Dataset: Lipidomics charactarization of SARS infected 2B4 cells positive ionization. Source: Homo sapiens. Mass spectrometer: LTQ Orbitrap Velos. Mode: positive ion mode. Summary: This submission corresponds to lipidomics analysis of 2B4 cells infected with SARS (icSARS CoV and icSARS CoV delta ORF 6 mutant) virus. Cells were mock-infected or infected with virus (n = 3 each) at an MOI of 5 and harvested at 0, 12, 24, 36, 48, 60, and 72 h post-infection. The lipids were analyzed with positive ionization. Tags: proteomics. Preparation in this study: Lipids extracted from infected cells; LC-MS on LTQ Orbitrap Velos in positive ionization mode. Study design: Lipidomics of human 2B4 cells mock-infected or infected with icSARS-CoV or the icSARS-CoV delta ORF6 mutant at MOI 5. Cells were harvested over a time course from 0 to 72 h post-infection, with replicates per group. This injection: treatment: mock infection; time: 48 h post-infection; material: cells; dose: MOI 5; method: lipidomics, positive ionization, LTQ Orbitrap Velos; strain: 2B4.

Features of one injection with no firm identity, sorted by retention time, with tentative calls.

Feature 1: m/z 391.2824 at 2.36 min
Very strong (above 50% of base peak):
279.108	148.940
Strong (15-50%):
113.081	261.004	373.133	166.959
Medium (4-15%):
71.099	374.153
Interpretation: Tentative composition C24H39O4+. This scan alone may not settle the call. Some main peaks are unassigned, so the spectrum may be mixed.

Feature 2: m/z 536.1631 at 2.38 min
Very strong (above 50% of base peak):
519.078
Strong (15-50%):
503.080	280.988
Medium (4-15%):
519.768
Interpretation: Likely siloxane background ion. This scan alone may not settle the call.

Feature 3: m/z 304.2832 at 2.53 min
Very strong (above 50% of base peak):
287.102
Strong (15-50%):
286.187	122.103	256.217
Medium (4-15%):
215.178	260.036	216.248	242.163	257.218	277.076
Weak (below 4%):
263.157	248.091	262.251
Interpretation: The ion is C17H38NO3+. This scan alone may not settle the call. Some main peaks are unassigned, so the spectrum may be mixed.

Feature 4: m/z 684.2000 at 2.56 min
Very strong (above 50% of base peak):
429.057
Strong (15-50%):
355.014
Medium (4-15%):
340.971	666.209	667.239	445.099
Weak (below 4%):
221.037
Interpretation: Likely siloxane background ion. This scan alone may not settle the call.

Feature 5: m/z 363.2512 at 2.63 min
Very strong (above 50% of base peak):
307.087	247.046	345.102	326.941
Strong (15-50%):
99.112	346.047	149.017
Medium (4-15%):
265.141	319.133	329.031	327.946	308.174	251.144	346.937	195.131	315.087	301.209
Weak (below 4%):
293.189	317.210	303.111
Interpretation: Tentative composition C22H35O4+. Some main peaks are unassigned, so the spectrum may be mixed.

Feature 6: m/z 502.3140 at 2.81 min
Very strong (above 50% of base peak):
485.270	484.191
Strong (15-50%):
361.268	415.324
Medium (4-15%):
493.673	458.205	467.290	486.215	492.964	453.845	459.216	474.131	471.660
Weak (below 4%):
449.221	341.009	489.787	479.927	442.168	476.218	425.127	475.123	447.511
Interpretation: Tentative composition C29H44NO6+. This scan alone may not settle the call. Some main peaks are unassigned, so the spectrum may be mixed.

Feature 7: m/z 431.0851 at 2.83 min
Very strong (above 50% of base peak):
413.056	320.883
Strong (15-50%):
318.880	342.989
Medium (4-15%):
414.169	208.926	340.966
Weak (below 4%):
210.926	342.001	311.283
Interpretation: Likely inorganic or metal-containing ion.

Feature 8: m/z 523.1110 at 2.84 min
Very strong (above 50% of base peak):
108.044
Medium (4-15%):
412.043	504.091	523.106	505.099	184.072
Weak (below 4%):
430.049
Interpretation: Ranked ion formulas (unconfirmed): C21H23N4O10S+, score 0.14. By mass alone: 108.044 C6H6NO+.

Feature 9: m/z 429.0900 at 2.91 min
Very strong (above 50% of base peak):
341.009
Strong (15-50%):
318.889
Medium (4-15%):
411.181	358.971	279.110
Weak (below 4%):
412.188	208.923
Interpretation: Likely inorganic or metal-containing ion. This scan alone may not settle the call.

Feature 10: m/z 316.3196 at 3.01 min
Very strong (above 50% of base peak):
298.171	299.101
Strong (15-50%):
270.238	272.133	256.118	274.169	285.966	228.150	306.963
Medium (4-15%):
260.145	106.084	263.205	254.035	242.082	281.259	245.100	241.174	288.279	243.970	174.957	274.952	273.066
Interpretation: Tentative composition C19H42NO2+. Some main peaks are unassigned, so the spectrum may be mixed.

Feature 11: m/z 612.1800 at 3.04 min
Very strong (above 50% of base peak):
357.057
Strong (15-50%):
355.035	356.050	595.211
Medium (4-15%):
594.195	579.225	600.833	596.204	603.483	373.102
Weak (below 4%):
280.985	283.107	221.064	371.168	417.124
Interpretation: Likely siloxane background ion. This scan alone may not settle the call.

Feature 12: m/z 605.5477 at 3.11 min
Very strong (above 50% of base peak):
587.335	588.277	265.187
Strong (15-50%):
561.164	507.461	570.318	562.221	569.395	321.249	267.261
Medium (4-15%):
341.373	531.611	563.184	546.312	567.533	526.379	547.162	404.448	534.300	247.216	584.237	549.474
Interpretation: The ion is C39H73O4+. This scan alone may not settle the call. Some main peaks are unassigned, so the spectrum may be mixed.

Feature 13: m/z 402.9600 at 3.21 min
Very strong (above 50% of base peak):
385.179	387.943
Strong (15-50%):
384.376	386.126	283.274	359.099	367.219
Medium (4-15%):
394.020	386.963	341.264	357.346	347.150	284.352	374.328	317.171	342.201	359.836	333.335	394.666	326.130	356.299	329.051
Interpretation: Likely inorganic or metal-containing ion. This scan alone may not settle the call.

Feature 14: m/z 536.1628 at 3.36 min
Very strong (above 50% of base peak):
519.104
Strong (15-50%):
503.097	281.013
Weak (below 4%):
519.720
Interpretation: Likely siloxane background ion. This scan alone may not settle the call.

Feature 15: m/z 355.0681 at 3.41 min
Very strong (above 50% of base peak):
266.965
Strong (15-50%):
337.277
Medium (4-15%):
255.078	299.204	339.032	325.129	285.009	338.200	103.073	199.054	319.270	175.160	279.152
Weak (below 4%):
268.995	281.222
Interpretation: Likely siloxane background ion. This scan alone may not settle the call.

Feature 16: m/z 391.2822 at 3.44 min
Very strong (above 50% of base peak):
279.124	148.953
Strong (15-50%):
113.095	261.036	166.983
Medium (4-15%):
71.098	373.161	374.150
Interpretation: Ion C24H39O4+, likely [M+H]+ of C24H38O4; structure open. Some main peaks are unassigned, so the spectrum may be mixed.

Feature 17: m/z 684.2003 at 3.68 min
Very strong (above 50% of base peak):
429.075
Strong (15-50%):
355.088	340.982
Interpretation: Likely siloxane background ion. This scan alone may not settle the call.

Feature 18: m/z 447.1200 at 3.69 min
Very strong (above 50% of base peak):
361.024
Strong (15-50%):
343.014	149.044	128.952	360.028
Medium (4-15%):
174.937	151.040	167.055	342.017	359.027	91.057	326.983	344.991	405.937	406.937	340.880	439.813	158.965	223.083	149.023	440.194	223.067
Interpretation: Ranked ion formulas (unconfirmed): C21H23N2O7S+, score 0.40.

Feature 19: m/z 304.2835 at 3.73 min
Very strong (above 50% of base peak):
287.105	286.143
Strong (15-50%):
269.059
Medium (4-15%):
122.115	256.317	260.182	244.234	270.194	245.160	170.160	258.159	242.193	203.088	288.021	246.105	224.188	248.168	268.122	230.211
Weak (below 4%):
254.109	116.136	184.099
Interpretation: The ion is C17H38NO3+. This scan alone may not settle the call. Some main peaks are unassigned, so the spectrum may be mixed.

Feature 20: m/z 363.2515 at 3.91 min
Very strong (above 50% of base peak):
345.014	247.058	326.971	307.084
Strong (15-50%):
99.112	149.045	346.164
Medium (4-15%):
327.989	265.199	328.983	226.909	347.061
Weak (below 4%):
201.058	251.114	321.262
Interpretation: Tentative composition C22H35O4+. This scan alone may not settle the call. Some main peaks are unassigned, so the spectrum may be mixed.

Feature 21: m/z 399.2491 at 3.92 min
Very strong (above 50% of base peak):
199.072 [C6H16O5P+]
Strong (15-50%):
119.085 [C9H11+]	143.010 [C2H8O5P+]	101.096 [C6H13O+]
Medium (4-15%):
299.160 [C12H28O6P+]	213.053	98.984 [H4O4P+]	201.049	111.044 [C6H7O2+]	124.999 [C2H6O4P+]
Weak (below 4%):
101.013	250.964	229.005	198.009	343.096	120.009	101.061
Interpretation: Likely Tri(butoxyethyl)phosphate, CCCCOCCOP(=O)(OCCOCCCC)OCCOCCCC or a close isomer (C18H39O7P, [M+H]+). Class: Organic phosphoric acids and derivatives.
Candidates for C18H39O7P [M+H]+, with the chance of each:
  Tri(butoxyethyl)phosphate, CCCCOCCOP(=O)(OCCOCCCC)OCCOCCCC 0.44
  something else 0.56

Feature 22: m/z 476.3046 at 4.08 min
Very strong (above 50% of base peak):
133.085 [C6H13O3+]
Strong (15-50%):
177.111 [C8H17O4+]	238.048
Medium (4-15%):
253.060	364.173
Weak (below 4%):
91.057	441.073
Interpretation: [M+NH4]+ of C20H42O11; best candidate, uncertain: decaethylene glycol, OCCOCCOCCOCCOCCOCCOCCOCCOCCOCCO.
Candidates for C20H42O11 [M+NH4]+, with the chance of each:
  decaethylene glycol, OCCOCCOCCOCCOCCOCCOCCOCCOCCOCCO 0.59
  something else 0.41
